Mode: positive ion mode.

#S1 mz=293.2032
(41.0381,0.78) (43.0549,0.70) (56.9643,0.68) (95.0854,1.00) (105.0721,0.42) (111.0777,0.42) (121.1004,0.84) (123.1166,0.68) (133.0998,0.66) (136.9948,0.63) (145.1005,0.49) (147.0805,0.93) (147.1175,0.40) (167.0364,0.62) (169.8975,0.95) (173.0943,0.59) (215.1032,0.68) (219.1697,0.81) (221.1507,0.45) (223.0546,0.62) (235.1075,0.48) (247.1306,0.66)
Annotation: Low-mass fragments fit 145.1005 C11H13+, 123.1166 C9H15+, 121.1004 C9H13+, 95.0854 C7H11+, 43.0549 C3H7+, 41.0381 C3H5+. Formula: undetermined. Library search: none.

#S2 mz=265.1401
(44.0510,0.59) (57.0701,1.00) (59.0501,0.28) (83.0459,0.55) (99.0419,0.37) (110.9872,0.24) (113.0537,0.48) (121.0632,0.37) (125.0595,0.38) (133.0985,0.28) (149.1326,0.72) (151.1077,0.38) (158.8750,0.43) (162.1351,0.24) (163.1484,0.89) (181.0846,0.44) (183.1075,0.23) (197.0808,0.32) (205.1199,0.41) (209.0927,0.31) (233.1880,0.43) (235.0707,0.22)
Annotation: Ion formula probably C13H22NaO4+.

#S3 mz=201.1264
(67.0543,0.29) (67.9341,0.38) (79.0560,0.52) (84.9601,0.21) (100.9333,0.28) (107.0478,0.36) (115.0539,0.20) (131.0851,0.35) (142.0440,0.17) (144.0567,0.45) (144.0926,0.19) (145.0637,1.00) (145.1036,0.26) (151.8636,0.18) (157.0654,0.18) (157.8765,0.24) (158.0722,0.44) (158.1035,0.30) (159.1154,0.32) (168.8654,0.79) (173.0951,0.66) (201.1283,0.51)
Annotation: Ion C14H17O+, likely [M+H]+ of C14H16O; structure open.

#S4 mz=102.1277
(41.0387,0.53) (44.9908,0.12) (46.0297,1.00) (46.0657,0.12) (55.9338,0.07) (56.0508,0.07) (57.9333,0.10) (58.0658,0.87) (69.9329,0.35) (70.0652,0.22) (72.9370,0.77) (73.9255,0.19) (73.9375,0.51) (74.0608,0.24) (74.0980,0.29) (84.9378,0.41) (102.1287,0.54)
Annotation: Ion C6H16N+, likely [M+H]+ of C6H15N; structure open. Some main peaks are unassigned, so the spectrum may be mixed.

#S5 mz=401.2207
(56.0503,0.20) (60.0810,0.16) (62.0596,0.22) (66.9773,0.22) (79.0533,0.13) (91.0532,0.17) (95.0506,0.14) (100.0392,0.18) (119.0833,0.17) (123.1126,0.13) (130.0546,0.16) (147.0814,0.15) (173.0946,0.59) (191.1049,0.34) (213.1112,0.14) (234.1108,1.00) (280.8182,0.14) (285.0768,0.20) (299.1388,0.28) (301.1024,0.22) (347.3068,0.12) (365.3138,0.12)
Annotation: Low-mass fragments fit 100.0392 C4H6NO2+, 79.0533 C6H7+, 62.0596 C2H8NO+, 60.0810 C3H10N+. Formula: undetermined. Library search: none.

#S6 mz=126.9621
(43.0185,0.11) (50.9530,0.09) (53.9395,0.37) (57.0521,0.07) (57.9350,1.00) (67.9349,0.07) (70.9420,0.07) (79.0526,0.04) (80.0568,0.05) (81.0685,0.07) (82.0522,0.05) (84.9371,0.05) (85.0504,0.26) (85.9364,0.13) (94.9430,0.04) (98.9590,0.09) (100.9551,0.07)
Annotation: Reads as inorganic or metal-containing ion.

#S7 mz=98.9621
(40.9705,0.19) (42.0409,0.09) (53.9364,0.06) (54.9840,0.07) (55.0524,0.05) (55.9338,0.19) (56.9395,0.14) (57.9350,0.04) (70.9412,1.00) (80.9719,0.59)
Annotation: Reads as inorganic or metal-containing ion.

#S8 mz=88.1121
(41.0381,0.78)(C3H5+ loss of C2H9N) (42.0337,0.28) (43.0542,0.07)(C3H7+ loss of C2H7N) (46.0649,1.00)(C2H8N+ loss of C3H6) (46.9864,0.18) (55.9338,0.21) (55.9569,0.65) (59.9294,0.06) (71.9463,0.03) (72.9362,0.27) (77.9403,0.09) (88.1096,0.16)
Annotation: Ion C5H14N+, likely [M+H]+ of C5H13N; structure open. Likely class: Organonitrogen compounds.
Structure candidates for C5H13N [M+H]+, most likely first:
  0.06 N-ethylpropan-2-amine, CCNC(C)C
  0.05 N,N-dimethylpropan-1-amine, CCCN(C)C
  0.89 other

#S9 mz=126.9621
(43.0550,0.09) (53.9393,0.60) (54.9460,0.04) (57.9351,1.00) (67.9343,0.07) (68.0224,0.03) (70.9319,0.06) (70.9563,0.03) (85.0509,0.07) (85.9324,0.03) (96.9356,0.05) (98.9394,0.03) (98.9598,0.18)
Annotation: Reads as inorganic or metal-containing ion.

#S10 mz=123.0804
(41.0390,0.63)(C3H5+ loss of C5H6O) (43.0186,0.75)(C2H3O+ loss of C6H8) (43.0541,0.47)(C3H7+ loss of C5H4O) (44.9919,0.50) (46.9881,0.81) (55.0552,0.25) (57.0330,0.33)(C3H5O+ loss of C5H6) (59.0076,0.15) (62.9821,0.35) (67.0549,0.82)(C5H7+ loss of C3H4O) (75.0027,0.55) (76.9968,0.12) (77.0392,0.52)(C6H5+ loss of C2H6O) (79.0539,0.98)(C6H7+ loss of C2H4O) (81.0696,0.79)(C6H9+ loss of C2H2O) (81.9371,1.00) (90.0465,0.15)(C7H6+•) (90.9756,0.20) (92.9924,0.27) (96.0644,0.18) (108.0562,0.13)(C7H8O+•) (123.0806,0.91)(precursor)
Annotation: Ion formula probably C8H11O+.

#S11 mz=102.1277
(41.0385,0.19)(C3H5+ loss of C3H11N) (43.0173,0.10) (46.0291,0.06) (46.0654,0.17)(C2H8N+ loss of C4H8) (55.9336,0.09) (56.0492,0.06) (58.0659,1.00)(C3H8N+ loss of C3H8) (60.0443,0.13) (67.9343,0.07) (71.9298,0.07) (72.0812,0.24)(C4H10N+ loss of C2H6) (72.9369,0.22) (73.9369,0.31) (74.0956,0.18)(C4H12N+ loss of C2H4) (102.1271,0.17)(precursor)
Annotation: Tentatively Triethylamine, CCN(CC)CC (C6H15N, [M+H]+). Likely class: Organonitrogen compounds.
Structure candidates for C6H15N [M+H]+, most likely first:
  0.60 Triethylamine, CCN(CC)CC
  0.40 other

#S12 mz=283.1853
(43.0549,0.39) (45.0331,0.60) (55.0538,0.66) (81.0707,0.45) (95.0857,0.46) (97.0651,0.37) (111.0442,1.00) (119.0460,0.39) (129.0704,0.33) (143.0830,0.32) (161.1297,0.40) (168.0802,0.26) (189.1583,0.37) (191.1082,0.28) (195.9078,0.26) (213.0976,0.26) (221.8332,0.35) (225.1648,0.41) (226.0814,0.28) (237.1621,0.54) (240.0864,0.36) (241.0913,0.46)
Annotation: Low-mass fragments fit 97.0651 C6H9O+, 95.0857 C7H11+, 55.0538 C4H7+, 45.0331 C2H5O+, 43.0549 C3H7+. Formula: undetermined. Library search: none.

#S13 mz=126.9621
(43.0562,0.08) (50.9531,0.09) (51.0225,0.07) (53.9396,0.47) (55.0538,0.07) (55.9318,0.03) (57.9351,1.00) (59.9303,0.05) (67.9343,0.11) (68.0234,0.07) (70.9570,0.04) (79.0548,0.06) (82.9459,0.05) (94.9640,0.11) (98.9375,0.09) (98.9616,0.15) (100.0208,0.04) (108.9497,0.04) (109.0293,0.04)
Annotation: Reads as inorganic or metal-containing ion.

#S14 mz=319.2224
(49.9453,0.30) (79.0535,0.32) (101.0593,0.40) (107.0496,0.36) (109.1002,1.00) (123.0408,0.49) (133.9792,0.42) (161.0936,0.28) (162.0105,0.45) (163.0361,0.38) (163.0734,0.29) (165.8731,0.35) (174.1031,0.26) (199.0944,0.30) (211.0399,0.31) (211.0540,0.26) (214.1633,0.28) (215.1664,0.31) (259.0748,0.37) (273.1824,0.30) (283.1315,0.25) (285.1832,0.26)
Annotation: Low-mass fragments fit 109.1002 C8H13+, 107.0496 C7H7O+, 79.0535 C6H7+. Formula: undetermined. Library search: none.

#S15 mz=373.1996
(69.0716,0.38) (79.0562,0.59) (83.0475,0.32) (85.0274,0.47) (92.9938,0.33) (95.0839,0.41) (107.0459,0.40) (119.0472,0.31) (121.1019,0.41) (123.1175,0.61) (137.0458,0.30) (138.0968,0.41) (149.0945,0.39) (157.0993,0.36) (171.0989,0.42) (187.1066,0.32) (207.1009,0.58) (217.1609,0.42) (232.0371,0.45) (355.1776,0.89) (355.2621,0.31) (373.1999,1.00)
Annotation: Ion formula probably C22H29O5+. Some main peaks are unassigned, so the spectrum may be mixed.

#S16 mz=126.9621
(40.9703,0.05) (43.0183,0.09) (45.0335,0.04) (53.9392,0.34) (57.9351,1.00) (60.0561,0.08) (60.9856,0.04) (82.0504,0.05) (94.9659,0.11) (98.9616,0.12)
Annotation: Reads as inorganic or metal-containing ion.

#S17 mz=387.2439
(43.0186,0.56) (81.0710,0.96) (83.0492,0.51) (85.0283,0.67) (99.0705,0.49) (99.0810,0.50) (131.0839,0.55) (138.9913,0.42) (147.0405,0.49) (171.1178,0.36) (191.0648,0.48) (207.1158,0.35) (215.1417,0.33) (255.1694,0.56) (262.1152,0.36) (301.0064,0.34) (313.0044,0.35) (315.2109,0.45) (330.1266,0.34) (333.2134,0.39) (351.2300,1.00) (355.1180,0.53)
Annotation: Neutral losses: 3 H2O to 333.2134. Low-mass fragments fit 99.0810 C6H11O+, 85.0283 C4H5O2+, 83.0492 C5H7O+. Formula: undetermined. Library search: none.

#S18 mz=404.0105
(81.0896,0.09) (100.1321,0.08) (125.1144,0.06) (133.0858,0.06) (181.1456,0.11) (234.0166,0.09) (253.0167,0.12) (259.9907,0.17) (261.0071,1.00) (262.0081,0.10) (287.9838,0.45) (288.9873,0.11) (302.9716,0.08) (327.1230,0.11) (328.0182,0.27)(C16H11NO3PS+ loss of C3HNaO) (334.1816,0.09) (337.0332,0.07) (359.0372,0.10) (372.0086,0.75) (372.1998,0.11) (386.2092,0.07) (386.2340,0.07)
Annotation: Ion formula probably C19H12NNaO4PS+.

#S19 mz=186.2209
(41.0396,0.18) (57.0706,0.32)(C4H9+) (74.0968,0.19)(C4H12N+) (110.9706,0.02) (128.1442,0.04)(C8H18N+ loss of C4H10) (130.1588,0.56)(C8H20N+ loss of C4H8) (142.0727,0.02) (168.0998,0.02) (186.2203,1.00)(precursor)
Annotation: Ion formula probably C12H28N+. The call may need more than this one scan.

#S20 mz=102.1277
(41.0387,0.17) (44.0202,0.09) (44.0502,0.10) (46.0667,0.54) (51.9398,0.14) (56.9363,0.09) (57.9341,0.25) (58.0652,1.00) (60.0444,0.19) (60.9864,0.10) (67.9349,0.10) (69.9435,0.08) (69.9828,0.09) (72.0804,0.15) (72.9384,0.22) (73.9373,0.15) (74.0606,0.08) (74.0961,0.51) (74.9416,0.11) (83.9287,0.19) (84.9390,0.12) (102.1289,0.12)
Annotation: Ion formula probably C6H16N+. The call may need more than this one scan. Some main peaks are unassigned, so the spectrum may be mixed.

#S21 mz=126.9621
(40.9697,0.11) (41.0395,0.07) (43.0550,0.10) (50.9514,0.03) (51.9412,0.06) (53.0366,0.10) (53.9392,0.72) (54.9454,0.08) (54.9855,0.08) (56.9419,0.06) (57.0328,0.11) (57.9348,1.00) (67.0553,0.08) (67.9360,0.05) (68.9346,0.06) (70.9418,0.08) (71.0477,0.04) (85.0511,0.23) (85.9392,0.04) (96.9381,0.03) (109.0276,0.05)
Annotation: Reads as inorganic or metal-containing ion.

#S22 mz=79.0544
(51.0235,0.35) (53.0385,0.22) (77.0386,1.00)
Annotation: Ion formula probably C6H7+.

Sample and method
Organism or sample type: Homo sapiens
Mass spectrometer: 6545 Q-TOF LC/MS
Title: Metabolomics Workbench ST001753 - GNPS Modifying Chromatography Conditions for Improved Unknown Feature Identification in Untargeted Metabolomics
Keywords: GNPS
